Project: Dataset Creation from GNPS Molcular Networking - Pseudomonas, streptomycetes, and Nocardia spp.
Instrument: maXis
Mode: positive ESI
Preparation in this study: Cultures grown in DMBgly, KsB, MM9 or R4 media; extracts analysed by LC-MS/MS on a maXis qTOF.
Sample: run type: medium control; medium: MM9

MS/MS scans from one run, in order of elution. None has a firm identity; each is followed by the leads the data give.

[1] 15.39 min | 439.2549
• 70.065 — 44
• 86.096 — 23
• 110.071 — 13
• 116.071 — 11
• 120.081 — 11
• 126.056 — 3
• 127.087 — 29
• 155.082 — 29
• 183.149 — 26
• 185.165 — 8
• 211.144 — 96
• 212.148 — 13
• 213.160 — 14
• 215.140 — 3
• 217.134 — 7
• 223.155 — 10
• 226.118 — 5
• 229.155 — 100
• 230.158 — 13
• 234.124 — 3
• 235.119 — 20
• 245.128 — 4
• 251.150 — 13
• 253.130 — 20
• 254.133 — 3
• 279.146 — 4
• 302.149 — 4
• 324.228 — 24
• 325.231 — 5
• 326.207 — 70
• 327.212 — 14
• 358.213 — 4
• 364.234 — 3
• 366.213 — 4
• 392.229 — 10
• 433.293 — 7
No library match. No formula scored well. By mass alone: 155.082 C7H11N2O2+, 127.087 C6H11N2O+, 120.081 C8H10N+, 116.071 C5H10NO2+, 110.071 C5H8N3+, 86.096 C5H12N+, 70.065 C4H8N+. Often a marker: 86.096 (leucine or isoleucine immonium), 70.065 (proline immonium); isomers are possible.

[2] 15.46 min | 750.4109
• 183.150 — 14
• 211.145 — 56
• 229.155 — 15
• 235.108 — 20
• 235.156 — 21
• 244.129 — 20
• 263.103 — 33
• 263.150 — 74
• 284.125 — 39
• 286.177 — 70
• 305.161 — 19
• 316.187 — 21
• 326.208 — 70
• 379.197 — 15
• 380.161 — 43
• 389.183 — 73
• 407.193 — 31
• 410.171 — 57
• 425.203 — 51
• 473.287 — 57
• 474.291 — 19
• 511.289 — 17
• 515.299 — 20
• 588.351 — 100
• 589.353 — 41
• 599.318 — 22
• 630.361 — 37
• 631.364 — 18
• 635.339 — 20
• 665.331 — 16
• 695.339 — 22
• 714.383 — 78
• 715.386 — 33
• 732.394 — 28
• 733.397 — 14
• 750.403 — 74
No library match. No formula scored well. Precursor loses H2O to 732.394, 2 H2O to 714.383, C6H10O5 to 588.351.

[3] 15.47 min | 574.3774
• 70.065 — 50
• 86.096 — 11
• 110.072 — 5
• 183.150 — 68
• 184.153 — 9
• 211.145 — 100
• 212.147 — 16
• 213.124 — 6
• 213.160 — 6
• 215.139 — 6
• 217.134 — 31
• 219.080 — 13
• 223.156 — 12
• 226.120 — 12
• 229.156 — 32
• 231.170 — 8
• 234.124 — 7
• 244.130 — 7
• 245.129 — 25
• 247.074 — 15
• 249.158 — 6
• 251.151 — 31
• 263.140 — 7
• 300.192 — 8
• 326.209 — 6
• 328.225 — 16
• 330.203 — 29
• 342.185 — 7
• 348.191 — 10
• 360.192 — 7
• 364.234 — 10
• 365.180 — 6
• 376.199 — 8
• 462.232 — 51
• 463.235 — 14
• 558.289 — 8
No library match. No formula scored well. By mass alone: 86.096 C5H12N+, 70.065 C4H8N+. Often a marker: 70.065 (proline immonium); isomers are possible.

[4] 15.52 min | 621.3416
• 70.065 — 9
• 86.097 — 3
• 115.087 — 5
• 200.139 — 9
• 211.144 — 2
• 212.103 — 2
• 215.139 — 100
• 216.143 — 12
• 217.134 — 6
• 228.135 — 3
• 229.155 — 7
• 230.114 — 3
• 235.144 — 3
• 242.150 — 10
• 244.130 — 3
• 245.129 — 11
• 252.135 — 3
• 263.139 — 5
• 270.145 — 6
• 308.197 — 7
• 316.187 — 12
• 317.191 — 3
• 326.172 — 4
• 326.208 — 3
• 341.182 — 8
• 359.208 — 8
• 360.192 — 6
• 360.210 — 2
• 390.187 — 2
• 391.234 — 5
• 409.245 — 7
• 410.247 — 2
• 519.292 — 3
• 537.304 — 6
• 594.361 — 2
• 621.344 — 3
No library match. No formula scored well. By mass alone: 115.087 C5H11N2O+, 70.065 C4H8N+.

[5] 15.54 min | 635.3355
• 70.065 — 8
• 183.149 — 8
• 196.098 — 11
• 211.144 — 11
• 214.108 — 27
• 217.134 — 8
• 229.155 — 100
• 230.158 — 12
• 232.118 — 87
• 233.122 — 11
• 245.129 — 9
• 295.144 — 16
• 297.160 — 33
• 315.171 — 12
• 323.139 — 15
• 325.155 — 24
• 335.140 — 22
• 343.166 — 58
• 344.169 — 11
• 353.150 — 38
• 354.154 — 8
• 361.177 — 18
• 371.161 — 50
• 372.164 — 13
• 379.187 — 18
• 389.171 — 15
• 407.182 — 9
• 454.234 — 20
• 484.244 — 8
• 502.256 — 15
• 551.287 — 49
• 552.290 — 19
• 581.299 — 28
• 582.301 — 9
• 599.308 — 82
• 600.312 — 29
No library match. No formula scored well. Precursor loses 2 H2O to 599.308, 3 H2O to 581.299. By mass alone: 70.065 C4H8N+.

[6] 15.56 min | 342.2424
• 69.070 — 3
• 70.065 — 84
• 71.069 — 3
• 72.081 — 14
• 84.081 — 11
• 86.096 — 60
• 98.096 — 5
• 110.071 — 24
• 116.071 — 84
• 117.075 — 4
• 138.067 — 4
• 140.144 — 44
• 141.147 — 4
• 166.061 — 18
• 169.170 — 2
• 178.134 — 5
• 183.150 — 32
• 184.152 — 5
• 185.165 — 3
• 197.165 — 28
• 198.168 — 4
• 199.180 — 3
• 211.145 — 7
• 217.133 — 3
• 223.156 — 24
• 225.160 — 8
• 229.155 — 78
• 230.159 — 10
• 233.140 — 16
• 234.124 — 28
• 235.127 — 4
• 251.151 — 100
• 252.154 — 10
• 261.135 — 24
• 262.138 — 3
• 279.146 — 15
Composition C17H32N3O4+; not identified further. (p = 0.99).
Annotated peaks: 70.065 = C4H8N+; 72.081 = C4H10N+; 84.081 = C5H10N+; 86.096 = C5H12N+; 98.096 = C6H12N+; 110.071 = C5H8N3+; 116.071 = C5H10NO2+; 138.067 = C6H8N3O+; 140.144 = C9H18N+; 166.061 = C7H8N3O2+; 178.134 = C10H16N3+; 183.150 = C10H19N2O+; 197.165 = C11H21N2O+; 211.145 = C11H19N2O2+; 229.155 = C11H21N2O3+

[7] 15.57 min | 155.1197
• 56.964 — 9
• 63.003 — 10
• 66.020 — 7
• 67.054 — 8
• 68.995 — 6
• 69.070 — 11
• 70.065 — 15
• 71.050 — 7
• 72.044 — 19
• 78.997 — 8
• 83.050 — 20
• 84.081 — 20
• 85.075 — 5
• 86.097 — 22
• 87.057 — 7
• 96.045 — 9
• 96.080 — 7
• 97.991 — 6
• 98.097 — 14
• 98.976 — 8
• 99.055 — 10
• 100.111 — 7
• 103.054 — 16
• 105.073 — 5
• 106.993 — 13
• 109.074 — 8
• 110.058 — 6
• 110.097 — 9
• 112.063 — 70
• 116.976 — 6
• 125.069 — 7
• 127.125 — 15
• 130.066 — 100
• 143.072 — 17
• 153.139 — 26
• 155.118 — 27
Best ion formula, uncertain: C8H15N2O+. (p = 0.57).
Annotated peaks: 67.054 = C5H7+; 69.070 = C5H9+; 70.065 = C4H8N+; 71.050 = C4H7O+; 72.044 = C3H6NO+; 83.050 = C5H7O+; 84.081 = C5H10N+; 86.097 = C5H12N+; 96.045 = C5H6NO+; 98.097 = C6H12N+; 99.055 = C4H7N2O+; 100.111 = C6H14N+; 110.097 = C7H12N+; 155.118 = C8H15N2O+ (precursor)

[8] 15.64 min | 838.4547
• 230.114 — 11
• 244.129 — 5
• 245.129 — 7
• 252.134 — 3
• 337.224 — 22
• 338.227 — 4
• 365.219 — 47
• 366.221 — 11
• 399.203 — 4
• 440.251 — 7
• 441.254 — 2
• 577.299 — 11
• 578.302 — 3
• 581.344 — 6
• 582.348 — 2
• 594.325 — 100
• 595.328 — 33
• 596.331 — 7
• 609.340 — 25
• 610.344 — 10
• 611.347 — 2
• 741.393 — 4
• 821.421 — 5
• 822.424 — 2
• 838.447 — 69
[M+H]+ of C41H59N9O10; a weak lead is CCC(C)C(NC(=O)C1CCCN1C(=O)CNC(=O)C1CCCN1C(=O)C(Cc1ccccc1)NC(=O)C1CCCN1)C(=O)N1CCCC1C(=O)NC(CC(N)=O)C(=O)O or something close to it. (p = 0.51).
Annotated peaks: 230.114 = C9H16N3O4+; 244.129 = C10H18N3O4+; 245.129 = C14H17N2O2+; 337.224 = C17H29N4O3+; 577.299 = C27H41N6O8+; 594.325 = C27H44N7O8+; 821.421 = C41H57N8O10+; 838.447 = C41H60N9O10+ (precursor)
Ranked candidates for C41H59N9O10 [M+H]+: 43% CCC(C)C(NC(=O)C1CCCN1C(=O)CNC(=O)C1CCCN1C(=O)C(Cc1ccccc1)NC(=O)C1CCCN1)C(=O)N1CCCC1C(=O)NC(CC(N)=O)C(=O)O; 5% CC(C)CC(NC(=O)C1CCCN1C(=O)CNC(=O)C1CCCN1C(=O)C(Cc1ccccc1)NC(=O)C1CCCN1)C(=O)N1CCCC1C(=O)NC(CC(N)=O)C(=O)O (in silico); 52% something else

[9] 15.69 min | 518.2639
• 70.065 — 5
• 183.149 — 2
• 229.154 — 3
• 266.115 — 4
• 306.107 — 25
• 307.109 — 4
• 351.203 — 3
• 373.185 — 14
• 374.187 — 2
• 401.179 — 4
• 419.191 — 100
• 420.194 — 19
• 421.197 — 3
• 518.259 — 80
C23H37N5NaO7+; most likely C23H37N5O7 as [M+Na]+. No structure assigned. (p = 0.82).
Annotated peaks: 70.065 = C4H8N+; 306.107 = C12H17N3NaO5+; 373.185 = C17H26N4NaO4+; 419.191 = C18H28N4NaO6+; 518.259 = C23H37N5NaO7+ (precursor)
Ranked candidates for C23H37N5O7 [M+Na]+: 6% CC(C)CC(NC(=O)C1CCCN1C(=O)CNC(=O)C1CCC(=O)N1)C(=O)NC(C(=O)O)C(C)C (in silico); 6% CCC(C)C(NC(=O)C1CCCN1C(=O)CNC(=O)C1CCC(=O)N1)C(=O)NC(C(=O)O)C(C)C (in silico); 88% something else

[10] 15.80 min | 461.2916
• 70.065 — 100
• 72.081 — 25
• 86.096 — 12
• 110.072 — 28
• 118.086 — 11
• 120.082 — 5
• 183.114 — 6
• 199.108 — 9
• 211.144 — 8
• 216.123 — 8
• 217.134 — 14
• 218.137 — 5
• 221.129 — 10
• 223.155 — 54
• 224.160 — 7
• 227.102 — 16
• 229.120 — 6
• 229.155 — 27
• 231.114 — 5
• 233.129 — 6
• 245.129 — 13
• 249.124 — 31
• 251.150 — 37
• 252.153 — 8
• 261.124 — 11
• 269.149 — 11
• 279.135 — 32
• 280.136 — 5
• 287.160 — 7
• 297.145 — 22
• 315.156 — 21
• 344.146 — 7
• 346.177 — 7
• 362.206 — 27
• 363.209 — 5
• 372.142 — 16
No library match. Ranked ion formulas (unconfirmed): C23H37N6O4+ (score 0.15, explains 91%). By mass alone: 118.086 C5H12NO2+, 110.072 C5H8N3+, 86.096 C5H12N+, 72.081 C4H10N+, 70.065 C4H8N+. Often a marker: 110.072 (histidine immonium), 70.065 (proline immonium); isomers are possible.

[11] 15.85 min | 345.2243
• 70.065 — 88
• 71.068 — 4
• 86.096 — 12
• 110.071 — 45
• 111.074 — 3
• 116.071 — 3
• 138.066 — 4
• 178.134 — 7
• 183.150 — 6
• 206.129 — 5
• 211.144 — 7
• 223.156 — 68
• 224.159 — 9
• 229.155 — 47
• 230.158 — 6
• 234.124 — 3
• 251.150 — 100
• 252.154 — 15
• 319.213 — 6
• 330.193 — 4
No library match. No formula scored well. By mass alone: 110.071 C5H8N3+, 86.096 C5H12N+, 70.065 C4H8N+. Often a marker: 110.071 (histidine immonium), 70.065 (proline immonium); isomers are possible.

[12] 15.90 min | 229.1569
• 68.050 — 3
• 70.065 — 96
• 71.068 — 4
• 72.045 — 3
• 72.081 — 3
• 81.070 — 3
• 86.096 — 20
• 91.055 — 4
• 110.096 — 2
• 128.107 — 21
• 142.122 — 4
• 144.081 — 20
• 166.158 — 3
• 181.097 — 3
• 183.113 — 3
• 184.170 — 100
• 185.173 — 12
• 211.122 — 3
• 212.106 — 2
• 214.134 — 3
C11H21N2O3+; most likely C11H20N2O3 as [M+H]+. No structure assigned. (p = 0.85).
Annotated peaks: 70.065 = C4H8N+; 86.096 = C5H12N+; 128.107 = C7H14NO+; 142.122 = C8H16NO+; 144.081 = C10H10N+

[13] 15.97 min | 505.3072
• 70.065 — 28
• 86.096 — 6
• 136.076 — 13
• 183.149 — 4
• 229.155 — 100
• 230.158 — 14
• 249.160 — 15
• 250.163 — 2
[M+H]+ of C26H40N4O6; a weak lead is CCC(C)C(NC(=O)C1CCCN1C(=O)C(NC(=O)C(N)Cc1ccc(O)cc1)C(C)CC)C(=O)O or something close to it. (p = 0.53).
Annotated peaks: 70.065 = C4H8N+; 86.096 = C5H12N+; 136.076 = C8H10NO+; 183.149 = C10H19N2O+; 229.155 = C11H21N2O3+; 249.160 = C14H21N2O2+

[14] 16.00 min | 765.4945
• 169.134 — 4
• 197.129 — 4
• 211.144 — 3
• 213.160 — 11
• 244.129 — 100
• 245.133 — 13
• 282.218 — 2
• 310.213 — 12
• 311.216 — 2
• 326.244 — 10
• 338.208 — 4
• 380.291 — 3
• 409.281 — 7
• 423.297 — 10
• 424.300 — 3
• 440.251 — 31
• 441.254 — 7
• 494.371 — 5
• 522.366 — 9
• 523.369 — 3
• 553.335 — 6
C37H65N8O9+; most likely C37H64N8O9 as [M+H]+. No structure assigned. (p = 0.75).
Annotated peaks: 213.160 = C11H21N2O2+; 244.129 = C10H18N3O4+; 310.213 = C16H28N3O3+; 326.244 = C17H32N3O3+; 440.251 = C20H34N5O6+; 553.335 = C26H45N6O7+

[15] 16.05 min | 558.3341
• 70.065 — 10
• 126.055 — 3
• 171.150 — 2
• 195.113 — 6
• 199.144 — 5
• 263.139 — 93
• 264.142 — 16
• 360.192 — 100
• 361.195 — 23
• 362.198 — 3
[M+H]+ of C29H43N5O6; probably CC(C)C(N)C(=O)NC(C(=O)N1CCCC1C(=O)N1CCCC1C(=O)NC(Cc1ccccc1)C(=O)O)C(C)C or a near isomer. (p = 0.79).
Annotated peaks: 70.065 = C4H8N+; 195.113 = C10H15N2O2+; 199.144 = C10H19N2O2+; 263.139 = C14H19N2O3+; 360.192 = C19H26N3O4+
Ranked candidates for C29H43N5O6 [M+H]+: 79% CC(C)C(N)C(=O)NC(C(=O)N1CCCC1C(=O)N1CCCC1C(=O)NC(Cc1ccccc1)C(=O)O)C(C)C; 21% something else

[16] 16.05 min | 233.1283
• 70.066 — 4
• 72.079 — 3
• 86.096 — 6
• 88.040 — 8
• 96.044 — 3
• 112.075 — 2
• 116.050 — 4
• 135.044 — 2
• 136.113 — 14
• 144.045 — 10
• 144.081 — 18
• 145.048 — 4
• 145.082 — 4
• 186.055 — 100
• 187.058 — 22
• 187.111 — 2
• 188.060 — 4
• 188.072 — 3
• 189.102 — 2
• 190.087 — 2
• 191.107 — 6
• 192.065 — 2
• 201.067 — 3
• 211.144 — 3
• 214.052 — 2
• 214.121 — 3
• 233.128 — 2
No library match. No formula scored well. By mass alone: 144.081 C10H10N+, 136.113 C9H14N+, 88.040 C3H6NO2+, 86.096 C5H12N+.
